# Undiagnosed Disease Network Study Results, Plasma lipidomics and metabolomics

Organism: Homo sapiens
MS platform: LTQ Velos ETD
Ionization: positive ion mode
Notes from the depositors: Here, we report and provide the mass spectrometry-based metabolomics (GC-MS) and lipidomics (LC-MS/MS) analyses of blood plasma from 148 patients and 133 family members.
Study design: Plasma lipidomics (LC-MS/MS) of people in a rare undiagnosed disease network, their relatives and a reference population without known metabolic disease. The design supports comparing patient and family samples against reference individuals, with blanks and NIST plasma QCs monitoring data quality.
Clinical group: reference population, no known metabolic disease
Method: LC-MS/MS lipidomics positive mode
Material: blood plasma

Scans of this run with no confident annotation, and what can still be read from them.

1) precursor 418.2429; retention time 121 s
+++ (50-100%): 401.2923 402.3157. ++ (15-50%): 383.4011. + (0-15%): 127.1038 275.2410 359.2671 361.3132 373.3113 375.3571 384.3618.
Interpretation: Tentative composition C20H36NO8+. A better scan would help confirm this. Some main peaks are unassigned, so the spectrum may be mixed.

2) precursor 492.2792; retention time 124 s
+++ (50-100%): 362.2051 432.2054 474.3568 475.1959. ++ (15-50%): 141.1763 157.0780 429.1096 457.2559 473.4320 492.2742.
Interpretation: Ion formula C23H42NO10+; adduct and structure open. A better scan would help confirm this. Some main peaks are unassigned, so the spectrum may be mixed.

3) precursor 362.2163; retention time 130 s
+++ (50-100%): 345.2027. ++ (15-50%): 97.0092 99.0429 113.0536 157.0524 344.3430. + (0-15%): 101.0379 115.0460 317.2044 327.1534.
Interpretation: Ion formula C17H32NO7+; adduct and structure open. A better scan would help confirm this. Some main peaks are unassigned, so the spectrum may be mixed.

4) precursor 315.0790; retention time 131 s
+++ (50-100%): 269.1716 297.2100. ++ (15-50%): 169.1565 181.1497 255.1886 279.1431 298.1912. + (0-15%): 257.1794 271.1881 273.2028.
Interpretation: Tentative composition C10H16N2NaO8+. Another ion of the same compound would help confirm this. Some main peaks are unassigned, so the spectrum may be mixed.

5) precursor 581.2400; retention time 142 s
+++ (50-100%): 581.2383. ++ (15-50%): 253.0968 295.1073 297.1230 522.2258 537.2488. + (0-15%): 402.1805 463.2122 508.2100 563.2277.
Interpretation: Peaks explained: 537.2488 C32H33N4O4+, 297.1230 C17H17N2O3+, 295.1073 C17H15N2O3+, 253.0968 C15H13N2O2+. Likely formula C33H32N4O6 ([M+H]+, ion C33H33N4O6+). Estimated probability 0.75.

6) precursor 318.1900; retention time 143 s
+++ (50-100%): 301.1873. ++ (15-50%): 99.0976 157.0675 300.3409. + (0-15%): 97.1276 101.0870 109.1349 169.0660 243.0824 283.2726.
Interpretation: Ion formula C15H28NO6+; adduct and structure open. A better scan would help confirm this.

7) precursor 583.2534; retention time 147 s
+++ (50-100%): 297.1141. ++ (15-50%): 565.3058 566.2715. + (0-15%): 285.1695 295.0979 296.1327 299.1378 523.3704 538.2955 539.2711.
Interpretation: Tentative composition C33H35N4O6+. A better scan would help confirm this. Estimated probability 0.76.

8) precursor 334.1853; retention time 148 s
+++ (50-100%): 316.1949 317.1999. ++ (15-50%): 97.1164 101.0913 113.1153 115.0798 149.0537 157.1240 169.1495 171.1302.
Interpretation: Ion formula C15H28NO7+; adduct and structure open. A better scan would help confirm this. Some main peaks are unassigned, so the spectrum may be mixed.

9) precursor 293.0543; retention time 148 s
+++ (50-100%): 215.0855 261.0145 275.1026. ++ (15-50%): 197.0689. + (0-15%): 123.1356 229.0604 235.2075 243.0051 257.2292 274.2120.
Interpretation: Reads as inorganic or metal-containing ion. A better scan would help confirm this. Estimated probability 0.78.

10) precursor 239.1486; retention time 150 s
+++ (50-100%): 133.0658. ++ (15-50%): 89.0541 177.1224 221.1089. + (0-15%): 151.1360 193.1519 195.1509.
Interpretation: Ion formula C10H23O6+; adduct and structure open. A better scan would help confirm this. Some main peaks are unassigned, so the spectrum may be mixed.

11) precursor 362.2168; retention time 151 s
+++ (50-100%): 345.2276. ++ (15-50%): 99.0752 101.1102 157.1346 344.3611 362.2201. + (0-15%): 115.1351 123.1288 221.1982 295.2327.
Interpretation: Ion formula C17H32NO7+; adduct and structure open. A better scan would help confirm this. Some main peaks are unassigned, so the spectrum may be mixed.

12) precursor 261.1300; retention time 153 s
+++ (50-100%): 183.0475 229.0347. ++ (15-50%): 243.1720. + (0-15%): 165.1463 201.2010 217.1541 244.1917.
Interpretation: Ion formula C10H22NaO6+; adduct and structure open. Another ion of the same compound would help confirm this. Some main peaks are unassigned, so the spectrum may be mixed.

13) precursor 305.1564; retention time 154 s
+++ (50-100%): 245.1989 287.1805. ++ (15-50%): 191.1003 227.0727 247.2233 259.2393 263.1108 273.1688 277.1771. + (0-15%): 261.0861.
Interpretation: Precursor loses C3H6 to 263.1108. Tentative composition C12H26NaO7+. Another ion of the same compound would help confirm this.

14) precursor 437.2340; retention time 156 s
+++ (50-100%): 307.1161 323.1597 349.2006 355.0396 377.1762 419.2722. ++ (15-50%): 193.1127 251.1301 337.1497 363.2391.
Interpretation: Tentative composition C18H38NaO10+. Another ion of the same compound would help confirm this.

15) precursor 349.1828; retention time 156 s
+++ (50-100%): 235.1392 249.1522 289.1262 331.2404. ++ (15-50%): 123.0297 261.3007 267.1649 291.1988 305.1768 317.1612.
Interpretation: Tentative composition C14H30NaO8+. Another ion of the same compound would help confirm this.

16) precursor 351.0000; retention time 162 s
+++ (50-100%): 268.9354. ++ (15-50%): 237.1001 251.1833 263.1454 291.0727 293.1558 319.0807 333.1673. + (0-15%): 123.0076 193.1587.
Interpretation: Reads as salt cluster ion (C8H12O8Na5+). A better scan would help confirm this. Estimated probability 0.93.

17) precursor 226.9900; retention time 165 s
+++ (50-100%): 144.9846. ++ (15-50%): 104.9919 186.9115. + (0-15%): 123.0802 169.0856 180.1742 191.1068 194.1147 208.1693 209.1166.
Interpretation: Reads as inorganic or metal-containing ion. Estimated probability 0.80.

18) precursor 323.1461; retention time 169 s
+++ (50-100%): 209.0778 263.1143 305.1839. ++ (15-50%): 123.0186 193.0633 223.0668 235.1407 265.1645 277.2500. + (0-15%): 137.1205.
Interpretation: Tentative composition C15H24NaO6+. A better scan would help confirm this. Some main peaks are unassigned, so the spectrum may be mixed.

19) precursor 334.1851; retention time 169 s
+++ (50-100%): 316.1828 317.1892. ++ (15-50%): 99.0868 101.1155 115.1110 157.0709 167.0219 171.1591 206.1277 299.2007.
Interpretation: Ion formula C15H28NO7+; adduct and structure open. A better scan would help confirm this. Some main peaks are unassigned, so the spectrum may be mixed.

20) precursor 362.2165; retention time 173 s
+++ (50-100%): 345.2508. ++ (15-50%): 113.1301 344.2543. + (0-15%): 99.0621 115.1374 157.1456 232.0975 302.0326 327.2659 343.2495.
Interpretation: Ion formula C17H32NO7+; adduct and structure open. A better scan would help confirm this. Some main peaks are unassigned, so the spectrum may be mixed.

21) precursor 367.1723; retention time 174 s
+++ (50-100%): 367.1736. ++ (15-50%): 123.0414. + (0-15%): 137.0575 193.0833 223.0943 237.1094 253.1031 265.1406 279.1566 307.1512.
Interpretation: Precursor loses C2H4O2 to 307.1512. Fragment formulas: 307.1512 C15H24NaO5+, 265.1406 C13H22NaO4+, 253.1031 C11H18NaO5+, 237.1094 C11H18NaO4+, 193.0833 C9H14NaO3+, 123.0414 C5H8NaO2+. Likely formula C17H28O7 ([M+Na]+, ion C17H28NaO7+). Estimated probability 0.83.

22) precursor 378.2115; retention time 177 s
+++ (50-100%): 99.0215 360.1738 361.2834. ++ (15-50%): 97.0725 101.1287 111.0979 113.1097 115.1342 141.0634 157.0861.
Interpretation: Tentative composition C17H32NO8+. A better scan would help confirm this. Some main peaks are unassigned, so the spectrum may be mixed.

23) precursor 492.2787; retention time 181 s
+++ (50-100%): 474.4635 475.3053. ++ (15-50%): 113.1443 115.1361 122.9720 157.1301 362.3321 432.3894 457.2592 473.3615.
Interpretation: Ion formula C23H42NO10+; adduct and structure open. A better scan would help confirm this. Some main peaks are unassigned, so the spectrum may be mixed.

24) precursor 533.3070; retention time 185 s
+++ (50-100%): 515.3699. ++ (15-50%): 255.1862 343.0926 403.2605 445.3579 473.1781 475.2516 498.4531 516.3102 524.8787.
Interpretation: Tentative composition C28H46NaO8+. A better scan would help confirm this. Some main peaks are unassigned, so the spectrum may be mixed.

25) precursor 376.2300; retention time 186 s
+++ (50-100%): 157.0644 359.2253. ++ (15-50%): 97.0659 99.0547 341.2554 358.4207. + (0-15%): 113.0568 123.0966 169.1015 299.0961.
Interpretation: Small ions: 169.1015 C13H13+, 99.0547 C4H7N2O+.

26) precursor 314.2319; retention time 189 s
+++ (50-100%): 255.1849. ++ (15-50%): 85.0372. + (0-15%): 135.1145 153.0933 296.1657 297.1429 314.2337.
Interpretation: Tentative composition C17H32NO4+. A better scan would help confirm this.

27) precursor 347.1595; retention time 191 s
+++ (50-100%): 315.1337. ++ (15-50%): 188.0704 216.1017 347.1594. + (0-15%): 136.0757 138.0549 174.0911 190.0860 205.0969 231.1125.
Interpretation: Precursor loses CH4O to 315.1337. Assigned ions: 315.1337 C17H19N2O4+, 188.0704 C11H10NO2+. Likely formula C18H22N2O5 ([M+H]+, ion C18H23N2O5+). Estimated probability 0.77.

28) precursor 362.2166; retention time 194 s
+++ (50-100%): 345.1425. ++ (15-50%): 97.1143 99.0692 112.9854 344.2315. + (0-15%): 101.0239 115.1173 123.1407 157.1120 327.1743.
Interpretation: Ion formula C17H32NO7+; adduct and structure open. A better scan would help confirm this. Some main peaks are unassigned, so the spectrum may be mixed.

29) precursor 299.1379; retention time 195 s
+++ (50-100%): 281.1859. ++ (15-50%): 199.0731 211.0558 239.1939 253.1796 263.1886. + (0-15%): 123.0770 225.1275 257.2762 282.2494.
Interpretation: Tentative composition C17H19N2O3+. A better scan would help confirm this. Some main peaks are unassigned, so the spectrum may be mixed.

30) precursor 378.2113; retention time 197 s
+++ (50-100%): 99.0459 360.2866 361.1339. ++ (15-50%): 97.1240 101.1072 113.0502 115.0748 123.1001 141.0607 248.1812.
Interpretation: Tentative composition C17H32NO8+. A better scan would help confirm this. Some main peaks are unassigned, so the spectrum may be mixed.

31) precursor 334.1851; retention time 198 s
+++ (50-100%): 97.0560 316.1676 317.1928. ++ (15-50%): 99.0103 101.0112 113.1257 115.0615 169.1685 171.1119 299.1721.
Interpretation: Ion formula C15H28NO7+; adduct and structure open. A better scan would help confirm this. Some main peaks are unassigned, so the spectrum may be mixed.

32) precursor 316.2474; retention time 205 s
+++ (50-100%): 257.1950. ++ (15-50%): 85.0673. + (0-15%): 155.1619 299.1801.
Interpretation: Tentative composition C17H34NO4+. A better scan would help confirm this. Some main peaks are unassigned, so the spectrum may be mixed.

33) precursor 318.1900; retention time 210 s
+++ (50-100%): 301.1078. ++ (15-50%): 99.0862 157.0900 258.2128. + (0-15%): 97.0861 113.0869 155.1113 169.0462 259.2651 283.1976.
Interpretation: Ion formula C15H28NO6+; adduct and structure open. A better scan would help confirm this. Some main peaks are unassigned, so the spectrum may be mixed.

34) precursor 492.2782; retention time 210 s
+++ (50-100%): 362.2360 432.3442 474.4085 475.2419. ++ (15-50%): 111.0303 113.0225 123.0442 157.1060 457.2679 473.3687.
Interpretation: Ion formula C23H42NO10+; adduct and structure open. A better scan would help confirm this.
